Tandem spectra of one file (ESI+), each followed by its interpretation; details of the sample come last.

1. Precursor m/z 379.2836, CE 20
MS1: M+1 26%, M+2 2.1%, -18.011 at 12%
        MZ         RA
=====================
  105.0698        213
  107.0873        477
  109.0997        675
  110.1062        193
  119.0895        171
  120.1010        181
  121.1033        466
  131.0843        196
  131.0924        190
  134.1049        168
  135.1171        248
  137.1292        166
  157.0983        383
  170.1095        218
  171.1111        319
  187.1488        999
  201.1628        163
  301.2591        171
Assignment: Ion formula probably C23H39O4+. Much of the strong signal is not assigned to this ion. tR 1.3 min.

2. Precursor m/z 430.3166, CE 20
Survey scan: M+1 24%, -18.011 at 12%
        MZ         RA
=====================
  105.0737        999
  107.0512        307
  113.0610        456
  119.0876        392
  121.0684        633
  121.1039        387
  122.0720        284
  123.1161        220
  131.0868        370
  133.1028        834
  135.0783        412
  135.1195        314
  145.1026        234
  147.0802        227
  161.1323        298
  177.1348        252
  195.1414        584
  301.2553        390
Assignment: Small ions: 161.1323 C12H17+, 123.1161 C9H15+. tR 1.3 min.

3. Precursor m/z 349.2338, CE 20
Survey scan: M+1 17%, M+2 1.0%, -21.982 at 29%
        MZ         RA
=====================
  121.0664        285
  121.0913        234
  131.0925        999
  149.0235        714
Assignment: Ion formula C19H34NaO4+; adduct and structure open. Another ion of the same compound would help confirm this. Much of the strong signal is not assigned to this ion. tR 1.3 min.

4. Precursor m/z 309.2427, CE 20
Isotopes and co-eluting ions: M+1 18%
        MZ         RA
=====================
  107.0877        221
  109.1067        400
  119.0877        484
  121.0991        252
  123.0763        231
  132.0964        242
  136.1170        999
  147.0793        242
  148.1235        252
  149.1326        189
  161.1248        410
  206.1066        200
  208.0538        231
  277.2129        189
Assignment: Ion formula probably C19H33O3+. This scan alone may not settle the call. Much of the strong signal is not assigned to this ion. tR 1.3 min.

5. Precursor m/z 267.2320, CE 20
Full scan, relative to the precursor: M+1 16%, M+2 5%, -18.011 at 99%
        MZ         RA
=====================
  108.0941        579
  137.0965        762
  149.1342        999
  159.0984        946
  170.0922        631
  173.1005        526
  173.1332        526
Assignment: Ion formula probably C17H31O2+. This scan alone may not settle the call. Much of the strong signal is not assigned to this ion. tR 1.3 min.

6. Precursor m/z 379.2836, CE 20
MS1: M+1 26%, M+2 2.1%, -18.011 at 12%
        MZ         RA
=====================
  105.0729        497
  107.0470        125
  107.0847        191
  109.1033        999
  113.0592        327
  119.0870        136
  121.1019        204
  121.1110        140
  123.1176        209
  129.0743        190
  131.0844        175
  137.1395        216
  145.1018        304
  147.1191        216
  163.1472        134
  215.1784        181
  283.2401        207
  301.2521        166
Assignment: Ion formula probably C23H39O4+. Much of the strong signal is not assigned to this ion. tR 1.3 min.

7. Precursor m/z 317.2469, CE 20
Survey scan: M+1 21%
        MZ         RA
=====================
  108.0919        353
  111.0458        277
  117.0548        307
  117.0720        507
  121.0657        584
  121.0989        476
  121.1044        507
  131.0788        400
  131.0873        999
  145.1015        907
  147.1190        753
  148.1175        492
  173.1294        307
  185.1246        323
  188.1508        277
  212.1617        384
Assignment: Ion formula probably C21H33O2+. Much of the strong signal is not assigned to this ion. tR 1.3 min.

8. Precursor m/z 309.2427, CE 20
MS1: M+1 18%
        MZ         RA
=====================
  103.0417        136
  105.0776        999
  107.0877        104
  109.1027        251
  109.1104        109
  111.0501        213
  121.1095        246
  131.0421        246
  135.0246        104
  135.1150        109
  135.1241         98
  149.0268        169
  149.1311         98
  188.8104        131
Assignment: Ion formula probably C19H33O3+. This scan alone may not settle the call. Much of the strong signal is not assigned to this ion. tR 1.3 min.

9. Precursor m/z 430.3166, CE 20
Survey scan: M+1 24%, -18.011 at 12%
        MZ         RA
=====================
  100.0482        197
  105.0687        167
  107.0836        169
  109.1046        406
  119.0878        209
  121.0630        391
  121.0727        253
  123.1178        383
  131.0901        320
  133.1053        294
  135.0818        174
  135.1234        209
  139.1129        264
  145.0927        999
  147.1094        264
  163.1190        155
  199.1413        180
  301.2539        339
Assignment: Small ions: 123.1178 C9H15+. tR 1.3 min.

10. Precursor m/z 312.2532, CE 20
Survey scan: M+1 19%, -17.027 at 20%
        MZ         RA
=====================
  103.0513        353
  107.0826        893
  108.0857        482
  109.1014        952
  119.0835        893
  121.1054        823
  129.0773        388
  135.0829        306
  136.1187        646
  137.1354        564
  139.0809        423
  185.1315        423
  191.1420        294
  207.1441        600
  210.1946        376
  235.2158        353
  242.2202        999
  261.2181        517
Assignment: Small ions: 109.1014 C8H13+. tR 1.3 min.

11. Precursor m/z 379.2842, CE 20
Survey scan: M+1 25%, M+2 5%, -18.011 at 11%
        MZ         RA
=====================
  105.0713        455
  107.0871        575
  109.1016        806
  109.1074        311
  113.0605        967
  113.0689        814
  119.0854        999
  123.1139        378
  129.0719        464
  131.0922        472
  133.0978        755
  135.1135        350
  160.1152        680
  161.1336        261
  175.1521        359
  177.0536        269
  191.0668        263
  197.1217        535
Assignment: Ion formula probably C23H39O4+. Much of the strong signal is not assigned to this ion. tR 1.3 min.

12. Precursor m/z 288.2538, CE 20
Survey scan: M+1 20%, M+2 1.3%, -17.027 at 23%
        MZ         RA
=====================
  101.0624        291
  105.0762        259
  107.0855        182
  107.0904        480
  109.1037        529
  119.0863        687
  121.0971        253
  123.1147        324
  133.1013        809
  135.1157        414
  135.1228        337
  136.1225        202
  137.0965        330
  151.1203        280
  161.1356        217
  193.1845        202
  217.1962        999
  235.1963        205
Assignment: Ion formula probably C16H34NO3+. This spectrum alone may not be enough to confirm it. Much of the strong signal is not assigned to this ion. tR 1.4 min.

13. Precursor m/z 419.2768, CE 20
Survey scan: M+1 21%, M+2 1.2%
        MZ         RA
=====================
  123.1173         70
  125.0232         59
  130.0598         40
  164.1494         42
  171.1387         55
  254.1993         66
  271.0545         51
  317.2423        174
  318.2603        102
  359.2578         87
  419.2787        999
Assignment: Neutral losses: C2H4O2 to 359.2578. Small ions: 171.1387 C10H19O2+, 123.1173 C9H15+. tR 1.3 min.

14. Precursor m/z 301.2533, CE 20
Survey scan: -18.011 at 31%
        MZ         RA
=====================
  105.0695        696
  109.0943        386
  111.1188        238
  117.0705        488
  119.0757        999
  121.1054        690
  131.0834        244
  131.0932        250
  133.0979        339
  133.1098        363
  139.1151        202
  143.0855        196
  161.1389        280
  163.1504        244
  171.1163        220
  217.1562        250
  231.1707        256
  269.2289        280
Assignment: Ion formula probably C21H33O+. This scan alone may not settle the call. Much of the strong signal is not assigned to this ion. tR 1.3 min.

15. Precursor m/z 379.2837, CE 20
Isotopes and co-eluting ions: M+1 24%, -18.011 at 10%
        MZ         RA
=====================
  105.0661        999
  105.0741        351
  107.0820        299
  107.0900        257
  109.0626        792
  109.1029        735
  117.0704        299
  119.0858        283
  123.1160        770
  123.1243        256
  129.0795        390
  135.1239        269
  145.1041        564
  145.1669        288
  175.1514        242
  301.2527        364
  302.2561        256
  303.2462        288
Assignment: Ion formula probably C23H39O4+. Much of the strong signal is not assigned to this ion. tR 1.4 min.

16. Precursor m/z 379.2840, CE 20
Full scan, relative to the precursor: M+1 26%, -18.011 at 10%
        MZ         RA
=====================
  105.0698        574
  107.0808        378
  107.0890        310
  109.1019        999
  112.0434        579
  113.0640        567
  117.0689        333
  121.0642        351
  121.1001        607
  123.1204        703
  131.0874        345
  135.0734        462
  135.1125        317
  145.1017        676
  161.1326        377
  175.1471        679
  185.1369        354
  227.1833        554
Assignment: Ion formula probably C23H39O4+. Much of the strong signal is not assigned to this ion. tR 1.3 min.

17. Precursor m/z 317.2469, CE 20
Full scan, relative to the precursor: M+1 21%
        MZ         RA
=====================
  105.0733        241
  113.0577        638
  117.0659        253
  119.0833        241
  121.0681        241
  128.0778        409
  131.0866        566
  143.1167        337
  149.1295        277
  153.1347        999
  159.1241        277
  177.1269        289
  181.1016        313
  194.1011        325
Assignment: Ion formula probably C21H33O2+. Much of the strong signal is not assigned to this ion. tR 1.3 min.

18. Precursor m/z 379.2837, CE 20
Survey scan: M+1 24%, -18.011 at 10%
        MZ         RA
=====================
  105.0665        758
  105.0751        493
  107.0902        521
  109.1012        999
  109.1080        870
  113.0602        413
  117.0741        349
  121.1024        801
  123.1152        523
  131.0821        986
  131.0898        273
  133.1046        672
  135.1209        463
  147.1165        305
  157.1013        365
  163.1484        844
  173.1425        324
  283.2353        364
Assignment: Ion formula probably C23H39O4+. Much of the strong signal is not assigned to this ion. tR 1.4 min.

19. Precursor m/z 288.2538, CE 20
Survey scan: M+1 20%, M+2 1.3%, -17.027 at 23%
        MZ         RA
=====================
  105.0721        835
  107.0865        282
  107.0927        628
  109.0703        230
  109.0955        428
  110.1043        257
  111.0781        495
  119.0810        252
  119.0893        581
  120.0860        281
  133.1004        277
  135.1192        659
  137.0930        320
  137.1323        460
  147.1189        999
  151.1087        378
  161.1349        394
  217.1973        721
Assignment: Ion formula probably C16H34NO3+. This spectrum alone may not be enough to confirm it. Much of the strong signal is not assigned to this ion. tR 1.4 min.

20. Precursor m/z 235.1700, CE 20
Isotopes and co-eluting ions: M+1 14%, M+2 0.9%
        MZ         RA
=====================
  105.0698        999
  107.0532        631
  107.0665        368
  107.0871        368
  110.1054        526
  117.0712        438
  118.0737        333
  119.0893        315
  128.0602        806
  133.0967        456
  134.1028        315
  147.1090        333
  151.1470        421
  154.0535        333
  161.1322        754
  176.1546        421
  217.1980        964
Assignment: Ion formula probably C15H23O2+. This scan alone may not settle the call. Much of the strong signal is not assigned to this ion. tR 1.4 min.

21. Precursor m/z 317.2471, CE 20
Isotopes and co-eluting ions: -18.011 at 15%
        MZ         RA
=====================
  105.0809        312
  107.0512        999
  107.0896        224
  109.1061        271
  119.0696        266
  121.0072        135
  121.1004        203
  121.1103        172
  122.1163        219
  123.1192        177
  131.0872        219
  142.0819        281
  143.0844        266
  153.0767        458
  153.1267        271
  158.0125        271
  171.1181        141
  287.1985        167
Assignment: Ion formula probably C21H33O2+. Much of the strong signal is not assigned to this ion. tR 1.3 min.

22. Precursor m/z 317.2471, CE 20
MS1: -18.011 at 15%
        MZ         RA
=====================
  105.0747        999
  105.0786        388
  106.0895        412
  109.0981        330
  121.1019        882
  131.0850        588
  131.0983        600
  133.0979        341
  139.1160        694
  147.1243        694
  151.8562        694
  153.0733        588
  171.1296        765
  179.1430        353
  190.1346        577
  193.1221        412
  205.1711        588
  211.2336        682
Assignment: Ion formula probably C21H33O2+. Much of the strong signal is not assigned to this ion. tR 1.3 min.

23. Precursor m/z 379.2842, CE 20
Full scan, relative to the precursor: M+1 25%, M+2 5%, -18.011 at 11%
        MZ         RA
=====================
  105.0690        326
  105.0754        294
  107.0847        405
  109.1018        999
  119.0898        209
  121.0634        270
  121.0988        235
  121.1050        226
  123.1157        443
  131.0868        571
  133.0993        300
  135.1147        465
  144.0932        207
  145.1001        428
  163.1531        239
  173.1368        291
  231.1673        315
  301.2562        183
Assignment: Ion formula probably C23H39O4+. This scan alone may not settle the call. tR 1.3 min.

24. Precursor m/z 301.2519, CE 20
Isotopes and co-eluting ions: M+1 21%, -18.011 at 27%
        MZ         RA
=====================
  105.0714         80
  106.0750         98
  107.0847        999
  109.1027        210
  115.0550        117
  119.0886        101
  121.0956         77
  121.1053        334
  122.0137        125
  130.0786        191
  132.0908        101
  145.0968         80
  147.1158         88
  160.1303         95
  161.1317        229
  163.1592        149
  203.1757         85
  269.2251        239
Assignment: Ion formula probably C21H33O+. Confidence 0.87. tR 1.3 min.
Assigned peaks: 107.0847: C8H11+; 115.0550: C9H7+; 130.0786: C10H10+•; 147.1158: C11H15+; 161.1317: C12H17+; 269.2251: C20H29+ (loss of CH4O)
Chance of each structure for C21H32O [M+H]+: 5alpha-Pregn-2-en-20-one, CC(=O)C1CCC2C3CCC4CC=CCC4(C)C3CCC12C (18%); C=CC1CCC2C3CC=C4CC(O)CCC4(C)C3CCC12C (4%); something else (78%)

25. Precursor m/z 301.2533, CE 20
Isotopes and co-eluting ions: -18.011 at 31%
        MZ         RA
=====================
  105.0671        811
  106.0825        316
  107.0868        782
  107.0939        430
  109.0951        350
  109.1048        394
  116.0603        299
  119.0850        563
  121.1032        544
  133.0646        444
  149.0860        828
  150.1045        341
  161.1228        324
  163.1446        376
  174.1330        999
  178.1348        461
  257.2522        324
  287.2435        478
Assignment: Ion formula probably C21H33O+. This scan alone may not settle the call. Much of the strong signal is not assigned to this ion. tR 1.3 min.

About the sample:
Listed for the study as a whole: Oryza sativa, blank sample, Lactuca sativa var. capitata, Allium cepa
Mass spectrometer: Waters Xevo G2 Q-Tof
Sample: tissue: pericarp; organism: Persea americana
Title: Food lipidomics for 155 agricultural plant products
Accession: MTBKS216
